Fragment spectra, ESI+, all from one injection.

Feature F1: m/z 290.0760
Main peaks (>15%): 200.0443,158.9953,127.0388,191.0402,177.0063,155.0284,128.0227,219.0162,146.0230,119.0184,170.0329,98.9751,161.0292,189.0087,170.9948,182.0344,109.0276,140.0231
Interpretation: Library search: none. No confident formula. Losses from the precursor: C6H10O5 to 128.0227. Small ions: 127.0388 C6H7O3+. RT 15 s.

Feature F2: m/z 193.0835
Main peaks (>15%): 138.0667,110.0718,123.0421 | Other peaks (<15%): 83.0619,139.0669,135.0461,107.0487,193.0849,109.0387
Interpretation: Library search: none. Ranked ion formulas (unconfirmed): C7H9N6O+, score 0.52. The first would be C7H8N6O as [M+H]+. If C7H9N6O+: fragment formulas: 138.0667 C6H8N3O+, 110.0718 C5H8N3+. RT 35 s.

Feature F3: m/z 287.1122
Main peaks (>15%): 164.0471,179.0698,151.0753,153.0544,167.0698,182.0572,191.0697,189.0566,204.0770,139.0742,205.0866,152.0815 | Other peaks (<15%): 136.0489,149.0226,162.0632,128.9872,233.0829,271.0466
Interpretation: Ion formula probably C13H19O7+. RT 109 s.
Peak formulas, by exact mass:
- 149.0226: C8H5O3+
- 151.0753: C9H11O2+
- 153.0544: C8H9O3+
- 164.0471: C9H8O3+•
- 167.0698: C9H11O3+
- 179.0698: C10H11O3+
- 182.0572: C9H10O4+•
- 191.0697: C11H11O3+
- 205.0866: C12H13O3+

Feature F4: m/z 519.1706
Main peaks (>15%): 195.0655,196.0689 | Other peaks (<15%): 177.0552,167.0709,357.1155,177.0226,197.0696
Interpretation: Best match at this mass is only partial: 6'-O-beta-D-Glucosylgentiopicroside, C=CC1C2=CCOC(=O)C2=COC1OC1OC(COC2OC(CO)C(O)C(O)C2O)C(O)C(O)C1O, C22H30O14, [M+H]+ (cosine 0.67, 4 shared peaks). No confident formula. Losses from the precursor: C12H20O10 to 195.0655. Small ions: 167.0709 C9H11O3+. RT 173 s.

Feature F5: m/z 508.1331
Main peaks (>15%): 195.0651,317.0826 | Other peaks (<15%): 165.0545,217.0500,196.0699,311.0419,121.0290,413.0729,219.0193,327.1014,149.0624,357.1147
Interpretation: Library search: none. Ranked ion formulas (unconfirmed): C23H23N3NaO9+, score 0.42. RT 197 s.

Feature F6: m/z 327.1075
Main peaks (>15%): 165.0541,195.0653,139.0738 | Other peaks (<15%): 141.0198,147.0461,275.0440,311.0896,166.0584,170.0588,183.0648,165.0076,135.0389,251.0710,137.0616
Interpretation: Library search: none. No confident formula. Losses from the precursor: C5H8O4 to 195.0653, C6H10O5 to 165.0541. RT 217 s.

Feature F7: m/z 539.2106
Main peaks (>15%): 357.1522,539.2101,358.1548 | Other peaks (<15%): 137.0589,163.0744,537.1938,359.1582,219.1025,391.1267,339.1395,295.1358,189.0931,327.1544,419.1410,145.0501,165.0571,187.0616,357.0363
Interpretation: Ion C24H36NaO12+, likely [M+Na]+ of C24H36O12; structure open. RT 220 s.
Peak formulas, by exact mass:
- 137.0589: C8H9O2+
- 357.1522: C15H26NaO8+
- 539.2101: precursor

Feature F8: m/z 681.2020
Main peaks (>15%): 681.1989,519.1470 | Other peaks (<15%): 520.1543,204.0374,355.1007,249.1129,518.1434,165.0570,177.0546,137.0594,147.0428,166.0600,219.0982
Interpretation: Ion formula probably C29H38NaO17+. RT 222 s.
Peak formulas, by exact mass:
- 137.0594: C8H9O2+
- 147.0428: C7H8NaO2+
- 177.0546: C10H9O3+
- 249.1129: C14H17O4+
- 355.1007: C14H20NaO9+
- 519.1470: C23H28NaO12+
- 520.1543: C23H29NaO12+•
- 681.1989: precursor
Ranked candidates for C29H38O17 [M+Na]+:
- CC=C1C(OC2OC(CO)C(O)C(O)C2O)OC=C(C(=O)OC)C1CC(=O)OCC1OC(Oc2ccc(O)cc2)C(O)C(O)C1O, p=0.13
- something else, p=0.87

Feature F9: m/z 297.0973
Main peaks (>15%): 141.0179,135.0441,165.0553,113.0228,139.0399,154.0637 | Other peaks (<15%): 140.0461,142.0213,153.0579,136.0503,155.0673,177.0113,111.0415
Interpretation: Ion formula probably C14H17O7+. RT 224 s.
Peak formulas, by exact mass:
- 113.0228: C5H5O3+
- 135.0441: C8H7O2+
- 139.0399: C7H7O3+
- 141.0179: C6H5O4+
- 165.0553: C9H9O3+

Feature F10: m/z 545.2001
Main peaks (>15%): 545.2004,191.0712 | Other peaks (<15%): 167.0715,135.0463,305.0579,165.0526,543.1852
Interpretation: Ion formula probably C26H34NaO11+. RT 241 s.
Peak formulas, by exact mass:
- 165.0526: C7H10NaO3+
- 191.0712: C11H11O3+
- 545.2004: precursor
Ranked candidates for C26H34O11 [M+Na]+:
- CC=C(C)C(=O)OC(c1cc(OC)c2c(c1)OCO2)C(C)OC(=O)C(C)(O)C(C)OC(=O)C1(C)OC1C, p=0.27
- CC=C(C)C(=O)OC(C)C(C)(O)C(=O)OC(c1cc(OC)c2c(c1)OCO2)C(C)OC(=O)C1(C)OC1C, p=0.16
- COc1cc(C(OC(=O)C(C)(O)C(C)OC(=O)C=C(C)C)C(C)OC(=O)C2(C)OC2C)cc2c1OCO2, p=0.04
- something else, p=0.53

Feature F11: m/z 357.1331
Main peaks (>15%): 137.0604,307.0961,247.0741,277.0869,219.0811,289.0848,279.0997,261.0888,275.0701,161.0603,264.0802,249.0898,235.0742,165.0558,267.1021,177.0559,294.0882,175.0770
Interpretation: [M+H]+ of C20H20O6; a weak lead is Balanophonin, COc1cc(C2Oc3c(OC)cc(C=CC=O)cc3C2CO)ccc1O or something close to it. RT 242 s.

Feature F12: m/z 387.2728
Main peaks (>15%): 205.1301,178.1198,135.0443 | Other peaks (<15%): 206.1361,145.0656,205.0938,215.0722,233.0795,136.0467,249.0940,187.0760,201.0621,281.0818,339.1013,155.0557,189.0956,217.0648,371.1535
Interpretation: Ion formula C20H36N4NaO2+; adduct and structure open. A better scan would help confirm this. RT 248 s.

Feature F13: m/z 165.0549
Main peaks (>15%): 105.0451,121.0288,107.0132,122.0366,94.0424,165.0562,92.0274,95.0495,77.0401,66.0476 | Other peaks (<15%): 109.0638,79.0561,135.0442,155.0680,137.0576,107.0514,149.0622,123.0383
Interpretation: Ion formula C9H9O3+; adduct and structure open. RT 253 s.
Peak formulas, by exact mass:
- 94.0424: C6H6O+•
- 95.0495: C6H7O+
- 121.0288: C7H5O2+
- 122.0366: C7H6O2+•
- 135.0442: C8H7O2+
- 165.0562: precursor

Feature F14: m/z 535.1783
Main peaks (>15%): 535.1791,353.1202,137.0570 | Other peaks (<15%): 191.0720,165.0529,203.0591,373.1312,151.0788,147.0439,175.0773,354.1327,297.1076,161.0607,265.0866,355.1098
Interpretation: Ion C24H32NaO12+, likely [M+Na]+ of C24H32O12; structure open. RT 256 s.
Peak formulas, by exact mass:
- 137.0570: C6H10NaO2+
- 147.0439: C9H7O2+
- 161.0607: C10H9O2+
- 165.0529: C7H10NaO3+
- 265.0866: C17H13O3+
- 353.1202: C15H22NaO8+
- 535.1791: precursor

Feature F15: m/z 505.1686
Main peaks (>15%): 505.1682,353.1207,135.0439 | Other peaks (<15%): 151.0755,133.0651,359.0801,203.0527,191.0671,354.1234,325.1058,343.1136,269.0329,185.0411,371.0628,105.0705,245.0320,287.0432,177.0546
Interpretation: [M+Na]+ of C23H30O11; a weak lead is 6-o-(4-methoxybenzoyl)ajugol, COc1ccc(C(=O)OC2CC(C)(O)C3C(OC4OC(CO)C(O)C(O)C4O)OC=CC23)cc1 or something close to it. RT 264 s.
Peak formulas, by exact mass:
- 105.0705: C8H9+
- 133.0651: C9H9O+
- 135.0439: C8H7O2+
- 151.0755: C9H11O2+
- 177.0546: C10H9O3+
- 191.0671: C9H12NaO3+
- 203.0527: C6H12NaO6+
- 325.1058: C17H18NaO5+
- 353.1207: C15H22NaO8+
- 505.1682: precursor
Ranked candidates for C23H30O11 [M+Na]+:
- 6-o-(4-methoxybenzoyl)ajugol, COc1ccc(C(=O)OC2CC(C)(O)C3C(OC4OC(CO)C(O)C(O)C4O)OC=CC23)cc1, p=0.35
- something else, p=0.65

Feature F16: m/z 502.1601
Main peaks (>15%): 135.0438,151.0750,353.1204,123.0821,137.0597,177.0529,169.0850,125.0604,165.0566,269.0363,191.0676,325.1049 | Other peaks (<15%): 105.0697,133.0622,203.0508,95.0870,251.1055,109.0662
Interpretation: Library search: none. No confident formula. Small ions: 125.0604 C7H9O2+, 105.0697 C8H9+. RT 266 s.

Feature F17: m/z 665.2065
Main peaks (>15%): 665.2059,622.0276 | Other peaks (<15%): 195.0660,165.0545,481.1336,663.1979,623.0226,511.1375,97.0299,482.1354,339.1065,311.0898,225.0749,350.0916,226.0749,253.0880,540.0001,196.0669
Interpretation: Ion formula probably C29H38NaO16+. RT 267 s.

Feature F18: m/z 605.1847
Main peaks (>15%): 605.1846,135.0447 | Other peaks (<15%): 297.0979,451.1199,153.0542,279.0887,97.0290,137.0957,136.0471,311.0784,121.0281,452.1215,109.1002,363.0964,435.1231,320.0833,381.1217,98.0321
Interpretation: Ion C27H34NaO14+, likely [M+Na]+ of C27H34O14; structure open. RT 272 s.
Peak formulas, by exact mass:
- 97.0290: C5H5O2+
- 121.0281: C7H5O2+
- 135.0447: C8H7O2+
- 137.0957: C9H13O+
- 153.0542: C8H9O3+
- 297.0979: C14H17O7+
- 451.1199: C19H24NaO11+
- 605.1846: precursor

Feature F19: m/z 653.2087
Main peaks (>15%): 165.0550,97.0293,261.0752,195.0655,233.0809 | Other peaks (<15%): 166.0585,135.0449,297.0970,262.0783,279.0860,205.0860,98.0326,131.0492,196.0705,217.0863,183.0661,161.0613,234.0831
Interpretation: [M+H]+ of C30H36O16; a weak lead is COc1ccc(C(=O)OCC2(O)COC(OCC3OC(Oc4cc(O)c5c(c4)CC(C)OC5=O)C(O)C(O)C3O)C2O)cc1OC or something close to it. RT 275 s.
Peak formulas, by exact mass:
- 97.0293: C5H5O2+
- 131.0492: C9H7O+
- 135.0449: C8H7O2+
- 165.0550: C9H9O3+
- 195.0655: C10H11O4+
- 205.0860: C12H13O3+
- 233.0809: C13H13O4+
- 261.0752: C14H13O5+
- 279.0860: C14H15O6+
- 297.0970: C14H17O7+
Ranked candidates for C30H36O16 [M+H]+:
- COc1ccc(C(=O)OCC2(O)COC(OCC3OC(Oc4cc(O)c5c(c4)CC(C)OC5=O)C(O)C(O)C3O)C2O)cc1OC, p=0.40
- something else, p=0.60

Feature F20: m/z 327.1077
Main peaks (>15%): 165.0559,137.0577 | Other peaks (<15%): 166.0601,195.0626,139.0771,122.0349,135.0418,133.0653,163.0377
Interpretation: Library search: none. No confident formula. Losses from the precursor: C6H10O5 to 165.0559. Small ions: 122.0349 C5H4N3O+. RT 280 s.

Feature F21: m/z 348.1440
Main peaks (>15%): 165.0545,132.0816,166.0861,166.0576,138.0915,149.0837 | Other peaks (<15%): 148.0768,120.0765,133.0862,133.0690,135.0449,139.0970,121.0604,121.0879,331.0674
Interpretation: Ion formula probably C18H22NO6+. RT 280 s.
Peak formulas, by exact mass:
- 132.0816: C9H10N+
- 135.0449: C8H7O2+
- 138.0915: C8H12NO+
- 148.0768: C9H10NO+
- 149.0837: C9H11NO+•
- 165.0545: C9H9O3+
- 166.0861: C9H12NO2+

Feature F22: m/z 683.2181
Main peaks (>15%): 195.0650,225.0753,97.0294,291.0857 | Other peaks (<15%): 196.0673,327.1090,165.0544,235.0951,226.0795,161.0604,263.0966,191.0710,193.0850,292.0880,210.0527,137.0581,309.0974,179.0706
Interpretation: [M+H]+ of C31H38O17; a weak lead is COc1cc(C(=O)OCC2(O)COC(OCC3OC(Oc4cc(O)c5c(c4)CC(C)OC5=O)C(O)C(O)C3O)C2O)cc(OC)c1OC or something close to it. RT 283 s.
Peak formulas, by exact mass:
- 97.0294: C5H5O2+
- 161.0604: C10H9O2+
- 165.0544: C9H9O3+
- 191.0710: C11H11O3+
- 195.0650: C10H11O4+
- 225.0753: C11H13O5+
- 291.0857: C15H15O6+
- 327.1090: C15H19O8+
Ranked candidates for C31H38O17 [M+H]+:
- COc1cc(C(=O)OCC2(O)COC(OCC3OC(Oc4cc(O)c5c(c4)CC(C)OC5=O)C(O)C(O)C3O)C2O)cc(OC)c1OC, p=0.29
- something else, p=0.71

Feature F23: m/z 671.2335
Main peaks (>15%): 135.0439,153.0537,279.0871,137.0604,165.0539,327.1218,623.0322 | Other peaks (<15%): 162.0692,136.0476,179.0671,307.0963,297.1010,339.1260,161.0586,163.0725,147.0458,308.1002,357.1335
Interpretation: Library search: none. No confident formula. Small ions: 137.0604 C8H9O2+. RT 285 s.

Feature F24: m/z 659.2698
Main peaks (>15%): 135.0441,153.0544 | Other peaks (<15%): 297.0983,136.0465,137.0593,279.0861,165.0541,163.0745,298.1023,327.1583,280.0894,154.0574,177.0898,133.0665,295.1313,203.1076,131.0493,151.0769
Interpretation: [M+H]+ of C34H42O13; a weak lead is COc1ccc(C(=O)OCC2OC(Oc3ccc(CC(CO)C(CO)Cc4ccc(O)c(OC)c4)cc3OC)C(O)C(O)C2O)cc1 or something close to it. RT 289 s.
Peak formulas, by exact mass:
- 135.0441: C8H7O2+
- 137.0593: C8H9O2+
- 153.0544: C8H9O3+
- 165.0541: C9H9O3+
- 279.0861: C14H15O6+
- 297.0983: C14H17O7+
Ranked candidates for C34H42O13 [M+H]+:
- COc1ccc(C(=O)OCC2OC(Oc3ccc(CC(CO)C(CO)Cc4ccc(O)c(OC)c4)cc3OC)C(O)C(O)C2O)cc1, p=0.39
- COc1ccc(C(=O)OCC2OC(OCC(Cc3ccc(O)c(OC)c3)C(CO)Cc3ccc(O)c(OC)c3)C(O)C(O)C2O)cc1 (in silico), p=0.03
- something else, p=0.58

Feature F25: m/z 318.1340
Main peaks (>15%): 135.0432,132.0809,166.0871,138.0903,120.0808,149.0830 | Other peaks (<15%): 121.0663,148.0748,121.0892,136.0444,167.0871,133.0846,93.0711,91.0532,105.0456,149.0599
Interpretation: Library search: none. No confident formula. Small ions: 132.0809 C9H10N+, 120.0808 C8H10N+. Often a marker: 120.0808 (phenylalanine immonium); isomers are possible. RT 297 s.

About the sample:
Source given for the study: food fermentation metagenome
MS platform: maXis
Sample: extract: ethanol; method: C18 RP-UHPLC, positive mode, maXis Impact
Study: GFOP - Food - Plate6 chocolate tea egg
